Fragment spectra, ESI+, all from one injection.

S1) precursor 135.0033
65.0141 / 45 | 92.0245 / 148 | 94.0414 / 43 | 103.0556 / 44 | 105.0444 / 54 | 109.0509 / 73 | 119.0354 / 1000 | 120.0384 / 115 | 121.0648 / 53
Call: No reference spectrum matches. Formula: undetermined. RT 0.3 min.

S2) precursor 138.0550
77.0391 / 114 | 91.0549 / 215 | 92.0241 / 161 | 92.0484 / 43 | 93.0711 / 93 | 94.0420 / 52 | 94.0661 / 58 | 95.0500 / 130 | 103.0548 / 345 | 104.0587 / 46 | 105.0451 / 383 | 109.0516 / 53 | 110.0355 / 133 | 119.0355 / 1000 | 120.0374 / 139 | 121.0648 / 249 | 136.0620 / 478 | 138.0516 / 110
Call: The ion is C7H8NO2+. A better scan would help confirm this. RT 0.3 min.

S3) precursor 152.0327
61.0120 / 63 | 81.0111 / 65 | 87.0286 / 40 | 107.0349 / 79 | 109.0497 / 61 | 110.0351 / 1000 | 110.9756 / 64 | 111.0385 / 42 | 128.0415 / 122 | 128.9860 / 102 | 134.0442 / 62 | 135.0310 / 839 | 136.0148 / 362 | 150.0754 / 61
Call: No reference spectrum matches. Formula: undetermined. By mass alone: 110.0351 C4H4N3O+. RT 0.4 min.

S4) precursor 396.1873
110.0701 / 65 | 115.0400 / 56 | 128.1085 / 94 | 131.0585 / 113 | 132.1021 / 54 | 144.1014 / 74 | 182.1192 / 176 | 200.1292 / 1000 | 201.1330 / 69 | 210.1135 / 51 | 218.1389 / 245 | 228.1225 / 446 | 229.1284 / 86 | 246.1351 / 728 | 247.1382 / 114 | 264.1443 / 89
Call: C16H30NO10+; most likely C16H29NO10 as [M+H]+. No structure assigned. RT 0.5 min.
Peak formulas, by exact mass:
  115.0400: C5H7O3+
  132.1021: C6H14NO2+
  200.1292: C10H18NO3+
  210.1135: C11H16NO3+
  218.1389: C10H20NO4+
  246.1351: C11H20NO5+
  264.1443: C11H22NO6+

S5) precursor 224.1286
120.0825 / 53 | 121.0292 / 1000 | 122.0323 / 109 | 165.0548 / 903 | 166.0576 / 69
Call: C12H18NO3+; most likely C12H18NO3 as [M]+. No structure assigned. RT 0.5 min.
Ranked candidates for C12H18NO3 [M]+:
  4-Hydroxybenzoylcholine, C[N+](C)(C)CCOC(=O)c1ccc(O)cc1: 31%
  none of these: 69%
Peak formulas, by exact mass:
  121.0292: C7H5O2+
  165.0548: C9H9O3+ loss of C3H9N

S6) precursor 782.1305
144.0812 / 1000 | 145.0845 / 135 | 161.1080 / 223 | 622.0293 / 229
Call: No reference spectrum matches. Formula: undetermined. By mass alone: 161.1080 C10H13N2+, 144.0812 C10H10N+. RT 1.1 min.

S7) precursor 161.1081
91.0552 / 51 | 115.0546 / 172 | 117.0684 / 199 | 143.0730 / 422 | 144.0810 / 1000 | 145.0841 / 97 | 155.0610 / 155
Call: Likely Tryptamine, NCCc1c[nH]c2ccccc12 (C10H12N2, [M+H]+). RT 1.2 min.
Ranked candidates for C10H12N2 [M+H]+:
  Tryptamine, NCCc1c[nH]c2ccccc12: 83%
  none of these: 17%
Peak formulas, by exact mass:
  91.0552: C7H7+ loss of C3H6N2
  115.0546: C9H7+ loss of CH6N2
  143.0730: C10H9N+•
  144.0810: C10H10N+ loss of NH3

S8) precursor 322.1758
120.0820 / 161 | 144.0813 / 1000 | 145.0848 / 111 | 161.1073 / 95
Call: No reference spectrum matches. Ranked ion formulas (unconfirmed): C16H24N3O4+ (score 0.08, explains 74%). By mass alone: 161.1073 C10H13N2+, 144.0813 C10H10N+. RT 1.2 min.

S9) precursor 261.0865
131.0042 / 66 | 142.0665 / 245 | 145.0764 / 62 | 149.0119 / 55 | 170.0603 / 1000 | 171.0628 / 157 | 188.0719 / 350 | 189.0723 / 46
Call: Tentatively O=C(O)C1Cc2c([nH]c3ccccc23)C(C(=O)O)N1 (C13H12N2O4, [M+H]+). RT 1.5 min.
Ranked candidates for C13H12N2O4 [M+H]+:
  O=C(O)C1Cc2c([nH]c3ccccc23)C(C(=O)O)N1: 59%
  none of these: 41%
Peak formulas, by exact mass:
  142.0665: C10H8N+
  145.0764: C9H9N2+
  170.0603: C11H8NO+ loss of C2H5NO3
  188.0719: C11H10NO2+ loss of C2H3NO2

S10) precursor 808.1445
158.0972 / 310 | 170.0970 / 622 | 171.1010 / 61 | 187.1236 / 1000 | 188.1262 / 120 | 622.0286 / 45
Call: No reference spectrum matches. Formula: undetermined. By mass alone: 170.0970 C12H12N+, 158.0972 C11H12N+. RT 3.0 min.

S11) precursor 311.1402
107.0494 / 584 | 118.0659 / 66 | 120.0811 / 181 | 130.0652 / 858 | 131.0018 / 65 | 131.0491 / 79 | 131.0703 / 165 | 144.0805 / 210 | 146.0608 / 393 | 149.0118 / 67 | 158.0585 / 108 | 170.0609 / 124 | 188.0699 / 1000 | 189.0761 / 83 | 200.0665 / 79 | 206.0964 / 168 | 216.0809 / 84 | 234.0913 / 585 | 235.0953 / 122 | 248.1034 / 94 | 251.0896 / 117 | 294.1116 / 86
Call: The ion is C18H19N2O3+. RT 3.7 min.
Peak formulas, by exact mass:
  107.0494: C7H7O+
  118.0659: C8H8N+
  120.0811: C8H10N+
  130.0652: C9H8N+
  131.0491: C9H7O+
  144.0805: C10H10N+
  146.0608: C9H8NO+
  170.0609: C11H8NO+
  206.0964: C15H12N+
  216.0809: C16H10N+ loss of C2H9NO3
  234.0913: C16H12NO+ loss of C2H7NO2

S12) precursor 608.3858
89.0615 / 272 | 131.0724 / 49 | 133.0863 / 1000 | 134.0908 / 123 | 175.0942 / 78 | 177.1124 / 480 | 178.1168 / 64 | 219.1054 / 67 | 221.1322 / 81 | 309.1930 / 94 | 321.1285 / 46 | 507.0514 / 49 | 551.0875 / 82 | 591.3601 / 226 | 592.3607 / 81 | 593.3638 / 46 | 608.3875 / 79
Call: Likely HO-PEG13-OH, OCCOCCOCCOCCOCCOCCOCCOCCOCCOCCOCCOCCOCCO (C26H54O14, [M+NH4]+). Likely class: Organooxygen compounds. RT 3.9 min.
Ranked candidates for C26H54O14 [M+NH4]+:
  HO-PEG13-OH, OCCOCCOCCOCCOCCOCCOCCOCCOCCOCCOCCOCCOCCO: 82%
  none of these: 18%
Peak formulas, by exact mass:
  133.0863: C6H13O3+
  177.1124: C8H17O4+
  221.1322: C17H17+
  309.1930: C14H29O7+
  591.3601: C26H55O14+ loss of NH3
  608.3875: C26H58NO14+ (precursor)

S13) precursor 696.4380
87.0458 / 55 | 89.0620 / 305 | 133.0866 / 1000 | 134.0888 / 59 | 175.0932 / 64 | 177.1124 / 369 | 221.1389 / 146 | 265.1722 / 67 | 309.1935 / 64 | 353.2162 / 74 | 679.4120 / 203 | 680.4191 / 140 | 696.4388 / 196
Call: Likely HO-PEG15-OH, OCCOCCOCCOCCOCCOCCOCCOCCOCCOCCOCCOCCOCCOCCOCCO (C30H62O16, [M+NH4]+). Likely class: Organooxygen compounds. RT 4.0 min.
Ranked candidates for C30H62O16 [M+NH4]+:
  HO-PEG15-OH, OCCOCCOCCOCCOCCOCCOCCOCCOCCOCCOCCOCCOCCOCCOCCO: 75%
  none of these: 25%
Peak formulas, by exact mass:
  133.0866: C6H13O3+
  177.1124: C8H17O4+
  221.1389: C10H21O5+
  679.4120: C30H63O16+ loss of NH3
  696.4388: C30H66NO16+ (precursor)

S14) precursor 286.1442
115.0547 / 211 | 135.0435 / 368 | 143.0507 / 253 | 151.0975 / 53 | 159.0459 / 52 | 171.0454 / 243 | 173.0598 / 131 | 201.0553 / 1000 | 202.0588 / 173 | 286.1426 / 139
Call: Ion formula probably C17H20NO3+. This spectrum alone may not be enough to confirm it. RT 6.1 min.
Peak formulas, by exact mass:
  115.0547: C9H7+
  135.0435: C8H7O2+
  171.0454: C11H7O2+
  173.0598: C11H9O2+
  201.0553: C12H9O3+ loss of C5H11N
  286.1426: C17H20NO3+ (precursor)

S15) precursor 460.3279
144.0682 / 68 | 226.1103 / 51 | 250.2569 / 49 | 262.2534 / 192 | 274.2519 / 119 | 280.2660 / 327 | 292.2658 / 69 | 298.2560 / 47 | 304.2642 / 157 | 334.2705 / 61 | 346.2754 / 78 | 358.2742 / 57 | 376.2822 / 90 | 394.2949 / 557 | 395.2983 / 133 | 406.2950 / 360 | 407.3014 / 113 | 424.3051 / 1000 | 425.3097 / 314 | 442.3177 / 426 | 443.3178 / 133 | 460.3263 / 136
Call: The ion is C24H46NO7+. RT 6.2 min.

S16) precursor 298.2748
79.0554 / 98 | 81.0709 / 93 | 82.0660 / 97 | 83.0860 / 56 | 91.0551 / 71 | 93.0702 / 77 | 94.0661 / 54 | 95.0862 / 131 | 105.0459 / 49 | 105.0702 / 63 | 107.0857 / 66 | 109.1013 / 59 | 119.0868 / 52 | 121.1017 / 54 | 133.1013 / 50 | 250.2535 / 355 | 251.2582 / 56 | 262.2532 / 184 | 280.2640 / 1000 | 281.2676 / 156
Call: A weak lead: SPB 18:2;O2, C18H35NO2, [M+H]+. RT 6.4 min.
Peak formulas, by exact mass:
  79.0554: C6H7+
  81.0709: C6H9+
  82.0660: C5H8N+
  83.0860: C6H11+
  91.0551: C7H7+
  93.0702: C7H9+
  94.0661: C6H8N+
  95.0862: C7H11+
  105.0702: C8H9+
  107.0857: C8H11+
  109.1013: C8H13+
  119.0868: C9H11+
  121.1017: C9H13+
  133.1013: C10H13+
  250.2535: C17H32N+ loss of CH4O2
  262.2532: C18H32N+ loss of 2 H2O
  280.2640: C18H34NO+ loss of H2O

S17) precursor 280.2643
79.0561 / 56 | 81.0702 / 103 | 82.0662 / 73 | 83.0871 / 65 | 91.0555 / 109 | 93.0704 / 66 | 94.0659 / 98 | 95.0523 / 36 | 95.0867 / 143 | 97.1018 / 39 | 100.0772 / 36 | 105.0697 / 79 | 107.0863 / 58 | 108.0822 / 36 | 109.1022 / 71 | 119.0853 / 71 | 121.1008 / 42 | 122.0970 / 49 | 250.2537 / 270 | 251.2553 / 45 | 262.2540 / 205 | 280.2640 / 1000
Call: A weak lead: SPB 18:2;O2, C18H35NO2, [M+H-H2O]+. RT 6.4 min.
Peak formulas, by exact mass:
  81.0702: C6H9+
  82.0662: C5H8N+
  93.0704: C7H9+
  94.0659: C6H8N+
  95.0867: C7H11+
  97.1018: C7H13+
  105.0697: C8H9+
  107.0863: C8H11+
  109.1022: C8H13+
  119.0853: C9H11+
  121.1008: C9H13+
  122.0970: C8H12N+
  250.2537: C17H32N+ loss of CH2O
  262.2540: C18H32N+ loss of H2O
  280.2640: C18H34NO+ (precursor)

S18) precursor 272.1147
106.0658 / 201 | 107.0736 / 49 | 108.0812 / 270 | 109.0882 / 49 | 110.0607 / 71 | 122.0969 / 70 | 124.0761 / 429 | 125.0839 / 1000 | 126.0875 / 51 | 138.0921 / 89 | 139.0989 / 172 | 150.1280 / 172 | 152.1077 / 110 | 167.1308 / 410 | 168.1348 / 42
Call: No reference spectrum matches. Ranked ion formulas (unconfirmed): C13H22NOS2+ (score 0.09, explains 84%). By mass alone: 152.1077 C9H14NO+, 150.1280 C10H16N+, 138.0921 C8H12NO+, 124.0761 C7H10NO+, 122.0969 C8H12N+, 110.0607 C6H8NO+, 108.0812 C7H10N+, 106.0658 C7H8N+. RT 7.0 min.

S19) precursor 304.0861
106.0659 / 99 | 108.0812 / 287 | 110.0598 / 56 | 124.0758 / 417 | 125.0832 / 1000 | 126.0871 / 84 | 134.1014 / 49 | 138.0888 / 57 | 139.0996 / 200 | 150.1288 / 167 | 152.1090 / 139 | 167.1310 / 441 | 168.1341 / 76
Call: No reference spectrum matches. Ranked ion formulas (unconfirmed): C12H18NO6S+ (score 0.46, explains 71%). By mass alone: 150.1288 C10H16N+, 108.0812 C7H10N+, 106.0659 C7H8N+. RT 7.5 min.

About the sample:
Source given for the study: food fermentation metagenome
MS platform: maXis
Preparation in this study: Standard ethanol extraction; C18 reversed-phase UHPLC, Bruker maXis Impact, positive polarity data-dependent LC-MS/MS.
Study design: Untargeted LC-MS/MS metabolomics of a plate of fermented food samples (pickles, yogurt, tempeh, miso, bread, chocolate, salami and others) from the Global FoodOmics project. Samples are ethanol extracts with no designed treatment comparison; foods differ by type.
Method: maXis Impact, C18 RP-UHPLC, positive mode LC-MS/MS
Food description: dill pickle
Material: Cucumber_pickles_dill
Extract: ethanol
Dose: 10 uL injection
Title: GFOP - Food - Plate4 fermented
Accession: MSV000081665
